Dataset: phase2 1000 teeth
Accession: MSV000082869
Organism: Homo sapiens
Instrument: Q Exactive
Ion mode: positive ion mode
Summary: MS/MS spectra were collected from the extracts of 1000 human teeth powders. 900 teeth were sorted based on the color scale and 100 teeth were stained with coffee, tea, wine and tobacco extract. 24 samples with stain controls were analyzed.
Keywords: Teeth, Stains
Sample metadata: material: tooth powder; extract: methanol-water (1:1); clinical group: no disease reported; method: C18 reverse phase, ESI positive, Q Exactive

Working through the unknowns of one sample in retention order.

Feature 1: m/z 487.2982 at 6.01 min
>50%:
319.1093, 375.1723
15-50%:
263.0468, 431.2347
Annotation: Tentatively CC(C)(C)c1cc2c(c(C(C)(C)C)c1)OP(=O)(O)Oc1c(cc(C(C)(C)C)cc1C(C)(C)C)C2 (C29H43O4P, [M+H]+).
Structure candidates for C29H43O4P [M+H]+, most likely first: CC(C)(C)c1cc2c(c(C(C)(C)C)c1)OP(=O)(O)Oc1c(cc(C(C)(C)C)cc1C(C)(C)C)C2, p=0.54; CC(C)(C)c1ccc2c(C(C)(C)C)c1Cc1c(C(C)(C)C)ccc(c1C(C)(C)C)OP(=O)(O)O2, p=0.04; COP1(=O)Oc2c(cc(C(C)(C)C)cc2C(C)(C)C)-c2cc(C(C)(C)C)cc(C(C)(C)C)c2O1, p=0.04; CC(C)(C)c1cc2c(c(C(C)(C)C)c1)Cc1c(cc(C(C)(C)C)cc1C(C)(C)C)OP(=O)(O)O2, p=0.04; something else, p=0.34
Peak formulas, by exact mass: m/z 263.0468 C13H12O4P+; m/z 319.1093 C17H20O4P+; m/z 375.1723 C21H28O4P+; m/z 431.2347 C25H36O4P+ (loss of C4H8)

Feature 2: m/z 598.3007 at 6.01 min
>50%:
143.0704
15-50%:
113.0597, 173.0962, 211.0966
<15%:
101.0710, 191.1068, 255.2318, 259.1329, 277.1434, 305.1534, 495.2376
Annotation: Likely C=C(C)C(=O)OCC(O)COc1ccc(C(C)(C)c2ccc(OCC(COC(=O)C(=C)C)OC(=O)C(=C)C)cc2)cc1 (C33H40O9, [M+NH4]+). Class: Benzene and substituted derivatives.
Structure candidates for C33H40O9 [M+NH4]+, most likely first: C=C(C)C(=O)OCC(O)COc1ccc(C(C)(C)c2ccc(OCC(COC(=O)C(=C)C)OC(=O)C(=C)C)cc2)cc1, p=0.74; C=C(C)OC(=O)CC(O)COc1ccc(C(C)(C)c2ccc(OCC(COC(=O)C(=C)C)OC(=O)C(=C)C)cc2)cc1, p=0.04; something else, p=0.22
Peak formulas, by exact mass: m/z 113.0597 C6H9O2+; m/z 143.0704 C7H11O3+ (*CC(O)COC(=O)C(=C)C); m/z 173.0962 C12H13O+; m/z 191.1068 C12H15O2+; m/z 211.0966 C11H15O4+ (*CC(COC(=O)C(=C)C)OC(=O)C(=C)C); m/z 255.2318 C16H31O2+; m/z 259.1329 C16H19O3+; m/z 277.1434 C16H21O4+ (*C(C)(C)c1ccc(OCC(O)COC(=O)C(=C)C)cc1); m/z 305.1534 C21H21O2+; m/z 495.2376 C29H35O7+

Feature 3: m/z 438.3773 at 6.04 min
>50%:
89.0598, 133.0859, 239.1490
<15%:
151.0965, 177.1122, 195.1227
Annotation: Ion C23H52NO6+, likely [M+NH4]+ of C23H48O6; structure open. Class: Organooxygen compounds.
Structure candidates for C23H48O6 [M+NH4]+, most likely first: 2-[2-[2-[2-(2-tridecoxyethoxy)ethoxy]ethoxy]ethoxy]ethanol, CCCCCCCCCCCCCOCCOCCOCCOCCOCCO, p=0.20; CCCCCCCCCCCC(C)OCCOCCOCCOCCOCCO (in silico), p=0.11; something else, p=0.69
Peak formulas, by exact mass: m/z 151.0965 C6H15O4+; m/z 195.1227 C8H19O5+; m/z 239.1490 C10H23O6+

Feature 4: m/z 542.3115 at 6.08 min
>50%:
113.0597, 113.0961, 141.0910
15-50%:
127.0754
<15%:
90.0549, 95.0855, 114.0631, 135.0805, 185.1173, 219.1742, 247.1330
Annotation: Ion C31H44NO7+, likely [M+NH4]+ of C31H40O7; structure open.
Peak formulas, by exact mass: m/z 95.0855 C7H11+; m/z 113.0597 C6H9O2+; m/z 113.0961 C7H13O+; m/z 127.0754 C7H11O2+; m/z 135.0805 C9H11O+; m/z 141.0910 C8H13O2+; m/z 185.1173 C10H17O3+; m/z 219.1742 C15H23O+; m/z 247.1330 C15H19O3+

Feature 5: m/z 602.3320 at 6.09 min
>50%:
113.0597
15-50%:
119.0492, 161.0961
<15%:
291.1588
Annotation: Tentatively C=C(C)C(=O)OCCOCCOCCOc1ccc(C(C)(C)c2ccc(OCCOCCOC(=O)C(=C)C)cc2)cc1 (C33H44O9, [M+NH4]+). Class: Benzene and substituted derivatives.
Structure candidates for C33H44O9 [M+NH4]+, most likely first: C=C(C)C(=O)OCCOCCOCCOc1ccc(C(C)(C)c2ccc(OCCOCCOC(=O)C(=C)C)cc2)cc1, p=0.68; something else, p=0.32
Peak formulas, by exact mass: m/z 113.0597 C6H9O2+; m/z 119.0492 C8H7O+; m/z 161.0961 C11H13O+; m/z 291.1588 C17H23O4+

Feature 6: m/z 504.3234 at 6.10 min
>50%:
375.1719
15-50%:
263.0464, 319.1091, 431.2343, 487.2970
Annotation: Tentatively CC(C)(C)c1cc2c(c(C(C)(C)C)c1)OP(=O)(O)Oc1c(cc(C(C)(C)C)cc1C(C)(C)C)C2 (C29H43O4P, [M+NH4]+).
Structure candidates for C29H43O4P [M+NH4]+, most likely first: CC(C)(C)c1cc2c(c(C(C)(C)C)c1)OP(=O)(O)Oc1c(cc(C(C)(C)C)cc1C(C)(C)C)C2, p=0.63; something else, p=0.37
Peak formulas, by exact mass: m/z 263.0464 C13H12O4P+; m/z 319.1091 C17H20O4P+; m/z 375.1719 C21H28O4P+; m/z 431.2343 C25H36O4P+ (loss of C4H11N); m/z 487.2970 C29H44O4P+ (loss of NH3)

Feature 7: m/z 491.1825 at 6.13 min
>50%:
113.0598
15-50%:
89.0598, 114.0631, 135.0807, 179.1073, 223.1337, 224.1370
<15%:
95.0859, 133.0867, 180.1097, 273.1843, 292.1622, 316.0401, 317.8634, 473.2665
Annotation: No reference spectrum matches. No confident formula. Low-mass fragments fit 135.0807 C9H11O+, 133.0867 C6H13O3+, 113.0598 C6H9O2+, 95.0859 C7H11+, 89.0598 C4H9O2+.

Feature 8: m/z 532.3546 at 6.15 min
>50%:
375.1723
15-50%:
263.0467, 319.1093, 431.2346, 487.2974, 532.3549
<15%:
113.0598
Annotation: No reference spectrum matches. Candidate ion formulas, none certain: C31H51NO4P+, score 0.41. Mass differences fit C2H7N to 487.2974. Low-mass fragments fit 113.0598 C6H9O2+.

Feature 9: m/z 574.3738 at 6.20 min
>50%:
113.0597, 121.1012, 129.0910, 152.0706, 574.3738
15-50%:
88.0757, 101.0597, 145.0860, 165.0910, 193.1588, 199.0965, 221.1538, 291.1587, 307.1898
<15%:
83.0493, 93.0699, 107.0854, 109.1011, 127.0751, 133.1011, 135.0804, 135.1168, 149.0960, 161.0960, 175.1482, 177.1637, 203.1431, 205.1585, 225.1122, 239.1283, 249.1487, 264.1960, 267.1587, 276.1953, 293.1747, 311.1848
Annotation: Ion formula probably C33H52NO7+.
Peak formulas, by exact mass: m/z 83.0493 C5H7O+; m/z 88.0757 C4H10NO+; m/z 93.0699 C7H9+; m/z 101.0597 C5H9O2+; m/z 107.0854 C8H11+; m/z 109.1011 C8H13+; m/z 113.0597 C6H9O2+; m/z 121.1012 C9H13+; m/z 127.0751 C7H11O2+; m/z 129.0910 C7H13O2+; m/z 133.1011 C10H13+; m/z 135.0804 C9H11O+; m/z 135.1168 C10H15+; m/z 145.0860 C7H13O3+; m/z 149.0960 C10H13O+; m/z 152.0706 C8H10NO2+; m/z 161.0960 C11H13O+; m/z 165.0910 C10H13O2+; m/z 175.1482 C13H19+; m/z 177.1637 C13H21+; m/z 193.1588 C13H21O+; m/z 199.0965 C10H15O4+; m/z 203.1431 C14H19O+; m/z 205.1585 C14H21O+; m/z 221.1538 C14H21O2+; m/z 225.1122 C12H17O4+; m/z 239.1283 C13H19O4+; m/z 249.1487 C15H21O3+; m/z 264.1960 C16H26NO2+; m/z 267.1587 C15H23O4+; m/z 276.1953 C17H26NO2+; m/z 291.1587 C17H23O4+; m/z 293.1747 C17H25O4+; m/z 307.1898 C18H27O4+; m/z 311.1848 C17H27O5+; m/z 574.3738 C33H52NO7+ (precursor)

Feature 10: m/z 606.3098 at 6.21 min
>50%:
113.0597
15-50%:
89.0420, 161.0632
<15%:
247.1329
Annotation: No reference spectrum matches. Candidate ion formulas, none certain: C32H48NO8S+, score 0.09. Low-mass fragments fit 113.0597 C6H9O2+.

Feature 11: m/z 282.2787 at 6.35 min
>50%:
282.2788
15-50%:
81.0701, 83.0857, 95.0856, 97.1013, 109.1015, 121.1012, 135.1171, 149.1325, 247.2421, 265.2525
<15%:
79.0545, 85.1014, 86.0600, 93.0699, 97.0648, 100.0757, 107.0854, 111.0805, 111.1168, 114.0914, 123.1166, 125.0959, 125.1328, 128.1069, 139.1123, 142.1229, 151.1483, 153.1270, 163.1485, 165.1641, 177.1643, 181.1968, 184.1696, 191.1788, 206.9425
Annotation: Tentatively the lipid FA 18:1 amide (C18H35NO, [M+H]+).
Peak formulas, by exact mass: m/z 79.0545 C6H7+; m/z 81.0701 C6H9+; m/z 83.0857 C6H11+; m/z 85.1014 C6H13+; m/z 86.0600 C4H8NO+; m/z 93.0699 C7H9+; m/z 95.0856 C7H11+; m/z 97.0648 C6H9O+; m/z 97.1013 C7H13+; m/z 100.0757 C5H10NO+; m/z 107.0854 C8H11+; m/z 109.1015 C8H13+; m/z 111.0805 C7H11O+; m/z 111.1168 C8H15+; m/z 114.0914 C6H12NO+; m/z 121.1012 C9H13+; m/z 123.1166 C9H15+; m/z 125.0959 C8H13O+; m/z 125.1328 C9H17+; m/z 128.1069 C7H14NO+; m/z 135.1171 C10H15+; m/z 139.1123 C9H15O+; m/z 142.1229 C8H16NO+; m/z 149.1325 C11H17+; m/z 151.1483 C11H19+; m/z 153.1270 C10H17O+; m/z 165.1641 C12H21+; m/z 184.1696 C11H22NO+ (loss of C7H14); m/z 247.2421 C18H31+ (loss of H2O + NH3); m/z 265.2525 C18H33O+ (loss of NH3); m/z 282.2788 C18H36NO+ (precursor)

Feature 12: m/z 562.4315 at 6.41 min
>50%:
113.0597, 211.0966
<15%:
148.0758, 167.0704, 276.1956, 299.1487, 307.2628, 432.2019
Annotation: [M+NH4]+ of C30H56O8; a weak lead is CCCCCC=CCC=CCCCCCCCC(=O)OCCOCCOCCOCCOCCOCCO or something close to it. Class: Fatty Acyls.
Structure candidates for C30H56O8 [M+NH4]+, most likely first: CCCCCC=CCC=CCCCCCCCC(=O)OCCOCCOCCOCCOCCOCCO, p=0.61; something else, p=0.39
Peak formulas, by exact mass: m/z 113.0597 C6H9O2+; m/z 167.0704 C9H11O3+; m/z 211.0966 C11H15O4+; m/z 276.1956 C17H26NO2+; m/z 299.1487 C15H23O6+; m/z 307.2628 C20H35O2+

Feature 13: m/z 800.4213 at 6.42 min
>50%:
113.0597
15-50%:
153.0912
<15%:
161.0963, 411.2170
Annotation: Ion formula probably C43H62NO13+.
Peak formulas, by exact mass: m/z 113.0597 C6H9O2+; m/z 153.0912 C9H13O2+; m/z 161.0963 C11H13O+; m/z 411.2170 C25H31O5+

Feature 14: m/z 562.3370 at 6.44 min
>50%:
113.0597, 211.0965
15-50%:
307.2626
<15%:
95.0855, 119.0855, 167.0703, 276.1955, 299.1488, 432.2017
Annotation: Ion formula probably C31H48NO8+.
Peak formulas, by exact mass: m/z 95.0855 C7H11+; m/z 113.0597 C6H9O2+; m/z 119.0855 C9H11+; m/z 167.0703 C9H11O3+; m/z 211.0965 C11H15O4+; m/z 276.1955 C17H26NO2+; m/z 299.1488 C15H23O6+; m/z 307.2626 C20H35O2+; m/z 432.2017 C23H30NO7+

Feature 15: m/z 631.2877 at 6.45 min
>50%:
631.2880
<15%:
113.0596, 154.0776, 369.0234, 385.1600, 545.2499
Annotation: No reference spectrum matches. Candidate ion formulas, none certain: C35H44NaO9+, score 0.46.

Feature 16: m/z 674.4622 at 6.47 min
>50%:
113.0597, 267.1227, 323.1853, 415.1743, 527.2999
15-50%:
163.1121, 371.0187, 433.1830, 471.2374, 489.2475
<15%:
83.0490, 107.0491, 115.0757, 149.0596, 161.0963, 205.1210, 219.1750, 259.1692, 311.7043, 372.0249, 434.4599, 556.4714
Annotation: Likely CC(C)(C)c1cc(CCC(=O)OCC(CO)(CO)COC(=O)CCc2cc(C(C)(C)C)c(O)c(C(C)(C)C)c2)cc(C(C)(C)C)c1O (C39H60O8, [M+NH4]+).
Structure candidates for C39H60O8 [M+NH4]+, most likely first: CC(C)(C)c1cc(CCC(=O)OCC(CO)(CO)COC(=O)CCc2cc(C(C)(C)C)c(O)c(C(C)(C)C)c2)cc(C(C)(C)C)c1O, p=0.75; something else, p=0.25
Peak formulas, by exact mass: m/z 83.0490 C5H7O+; m/z 107.0491 C7H7O+ hydroxybenzyl; m/z 113.0597 C6H9O2+; m/z 115.0757 C6H11O2+; m/z 149.0596 C9H9O2+; m/z 161.0963 C11H13O+; m/z 163.1121 C11H15O+; m/z 219.1750 C15H23O+ (*Cc1cc(C(C)(C)C)c(O)c(C(C)(C)C)c1); m/z 259.1692 C17H23O2+; m/z 267.1227 C14H19O5+; m/z 323.1853 C18H27O5+; m/z 489.2475 C27H37O8+; m/z 556.4714 C36H62NO3+
